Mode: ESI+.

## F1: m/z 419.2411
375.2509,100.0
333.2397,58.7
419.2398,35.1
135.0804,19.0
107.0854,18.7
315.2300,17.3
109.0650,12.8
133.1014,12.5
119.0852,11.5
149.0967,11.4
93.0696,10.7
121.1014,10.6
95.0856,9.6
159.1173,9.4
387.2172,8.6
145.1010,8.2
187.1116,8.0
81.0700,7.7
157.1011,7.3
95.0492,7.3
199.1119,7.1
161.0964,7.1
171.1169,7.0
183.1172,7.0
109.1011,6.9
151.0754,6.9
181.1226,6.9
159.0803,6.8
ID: Tentative composition C24H35O6+. A better scan would help confirm this. Retention time: 10.1 min.

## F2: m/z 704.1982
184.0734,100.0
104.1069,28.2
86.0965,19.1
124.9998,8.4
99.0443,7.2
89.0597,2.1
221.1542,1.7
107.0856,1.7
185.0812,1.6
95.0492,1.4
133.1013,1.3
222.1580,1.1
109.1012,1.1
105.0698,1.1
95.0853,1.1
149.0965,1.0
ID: Small ions: 104.1069 C5H14NO+, 99.0443 C5H7O2+, 86.0965 C5H12N+. Possible markers: 104.1069 (choline). Retention time: 10.0 min.

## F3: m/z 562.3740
104.1070,100.0 "C5H14NO+"
562.3741,68.7 "precursor"
132.1019,23.6 "C6H14NO2+"
178.1075,5.4 "C7H16NO4+"
86.0965,4.4 "C5H12N+"
ID: Tentatively LDGCC 22:6, CCC=CCC=CCC=CCC=CCC=CCC=CCCC(=O)OCC(O)COC(OCC[N+](C)(C)C)C(=O)[O-] or a related isomer (C32H51NO7, [M+H]+). Likely class: Glycerolipids. Confidence 0.67. Retention time: 10.0 min.
Chance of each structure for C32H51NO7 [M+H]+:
LDGCC 22:6, CCC=CCC=CCC=CCC=CCC=CCC=CCCC(=O)OCC(O)COC(OCC[N+](C)(C)C)C(=O)[O-], p=67%
CCC=CCC=CCC=CCC=CCC=CCC=CCCC(=O)OC(CO)COC(OCC[N+](C)(C)C)C(=O)[O-] (in silico), p=3%
not listed, p=30%

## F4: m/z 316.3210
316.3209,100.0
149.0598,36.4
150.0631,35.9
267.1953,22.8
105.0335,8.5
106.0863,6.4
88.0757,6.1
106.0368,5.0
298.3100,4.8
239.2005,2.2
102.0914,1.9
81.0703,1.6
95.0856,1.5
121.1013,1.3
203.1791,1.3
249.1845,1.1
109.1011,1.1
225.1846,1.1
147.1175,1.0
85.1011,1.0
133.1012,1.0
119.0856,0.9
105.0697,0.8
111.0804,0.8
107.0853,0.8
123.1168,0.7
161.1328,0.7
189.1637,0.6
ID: Composition C19H42NO2+; not identified further. Retention time: 9.9 min.

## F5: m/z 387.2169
387.2156,100.0 "precursor"
370.0918,65.0
109.0647,31.0 "C7H9O+"
328.0822,21.1
309.1844,20.6 "C21H25O2+ (C2H6O3 lost)"
157.1013,19.1 "C12H13+"
121.1012,19.1 "C9H13+"
159.1169,17.5 "C12H15+"
171.1170,16.1 "C13H15+"
105.0698,16.0 "C8H9+"
135.0805,16.0 "C9H11O+"
355.1906,15.7 "C22H27O4+ (CH4O lost)"
119.0855,15.6 "C9H11+"
145.1009,15.3 "C11H13+"
107.0858,15.1 "C8H11+"
123.0805,14.3 "C8H11O+"
133.1011,14.1 "C10H13+"
93.0699,14.0 "C7H9+"
109.1014,13.9 "C8H13+"
341.2113,13.8 "C22H29O3+ (CH2O2 lost)"
81.0701,13.5 "C6H9+"
95.0857,13.2 "C7H11+"
267.1747,12.7 "C19H23O+"
131.0855,12.6 "C10H11+"
185.1330,11.8 "C14H17+"
187.1119,11.3 "C13H15O+"
281.1899,11.3 "C20H25O+"
163.1118,11.2 "C11H15O+"
ID: Tentative composition C23H31O5+. Confidence 0.82. Retention time: 10.1 min.

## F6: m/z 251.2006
149.0233,100.0
251.2003,71.8 "precursor"
191.1429,34.9 "C13H19O+ (C3H8O lost)"
121.1011,34.4 "C9H13+"
107.0856,33.0 "C8H11+"
219.1380,28.0
95.0856,25.4 "C7H11+"
109.1010,23.6 "C8H13+"
93.0700,22.6 "C7H9+"
81.0700,21.9 "C6H9+"
173.1329,21.7 "C13H17+ (C3H10O2 lost)"
135.1167,21.4 "C10H15+"
133.1012,20.8 "C10H13+"
159.1164,18.6
233.1898,17.5 "C16H25O+ (H2O lost)"
215.1790,17.3 "C16H23+ (2 H2O lost)"
119.0855,17.1 "C9H11+"
177.1279,16.6 "C12H17O+ (C4H10O lost)"
123.0804,16.3 "C8H11O+"
177.0546,15.5
149.1325,15.4 "C11H17+"
131.0857,14.9 "C10H11+"
191.1068,14.9
97.0649,14.8 "C6H9O+"
105.0699,14.7 "C8H9+"
135.0805,14.6 "C9H11O+"
123.1167,14.5 "C9H15+"
139.0750,14.3 "C8H11O2+"
ID: Composition C16H27O2+; not identified further. A better scan would help confirm this. Confidence 0.98. Retention time: 10.0 min.

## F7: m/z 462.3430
462.3423,100.0 "precursor"
104.1070,97.8 "C5H14NO+"
132.1019,19.6 "C6H14NO2+"
419.2169,5.4
95.0856,3.1
86.0967,2.9
109.1011,2.4
398.9862,2.3
81.0701,2.2
119.0858,1.8
337.2739,1.8
199.0751,1.7
395.2212,1.6
121.1013,1.6
133.1012,1.5
413.2379,1.2
145.1014,1.1
427.2512,1.0
143.0853,1.0
107.0856,1.0
85.0284,1.0
ID: Tentatively LDGCC 14:0, CCCCCCCCCCCCCC(=O)OCC(O)COC(OCC[N+](C)(C)C)C(=O)[O-] or a related isomer (C24H47NO7, [M+H]+). Confidence 0.62. Retention time: 9.9 min.
Chance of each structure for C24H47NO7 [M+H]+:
LDGCC 14:0, CCCCCCCCCCCCCC(=O)OCC(O)COC(OCC[N+](C)(C)C)C(=O)[O-], p=62%
not listed, p=38%

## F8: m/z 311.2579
311.2577,100.0 "precursor"
105.0335,44.0 "C7H5O+"
81.0701,41.4 "C6H9+"
95.0856,35.8 "C7H11+"
83.0857,30.8 "C6H11+"
121.1012,28.9 "C9H13+"
93.0699,22.8 "C7H9+"
97.1012,22.2 "C7H13+"
135.1168,21.4 "C10H15+"
107.0855,18.9 "C8H11+"
109.1012,18.2 "C8H13+"
275.2009,15.1
79.0544,13.1 "C6H7+"
293.2118,11.2
149.1326,10.9 "C11H17+"
133.1012,10.4 "C10H13+"
97.0649,9.8 "C6H9O+"
161.0958,9.7 "C11H13O+"
123.1169,9.6 "C9H15+"
119.0857,8.7 "C9H11+"
111.1167,8.4 "C8H15+"
145.1013,7.9 "C11H13+"
137.1326,7.0 "C10H17+"
163.1482,7.0 "C12H19+"
85.0649,6.1 "C5H9O+"
117.0695,5.9 "C9H9+"
173.1330,5.9
159.1166,5.8 "C12H15+"
ID: Composition C19H35O3+; not identified further. Confidence 1.00. Retention time: 9.9 min.

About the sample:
Source given for the study: environmental samples
Acquired on: Q Exactive
Preparation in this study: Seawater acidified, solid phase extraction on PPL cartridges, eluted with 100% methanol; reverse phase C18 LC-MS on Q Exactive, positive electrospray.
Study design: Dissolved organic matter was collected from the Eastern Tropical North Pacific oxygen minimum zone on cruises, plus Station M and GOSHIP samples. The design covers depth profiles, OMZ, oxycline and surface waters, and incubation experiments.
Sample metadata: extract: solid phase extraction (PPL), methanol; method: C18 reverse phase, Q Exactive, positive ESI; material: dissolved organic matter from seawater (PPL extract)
Data set: Lab ETNP 2017 and 2018
Accession: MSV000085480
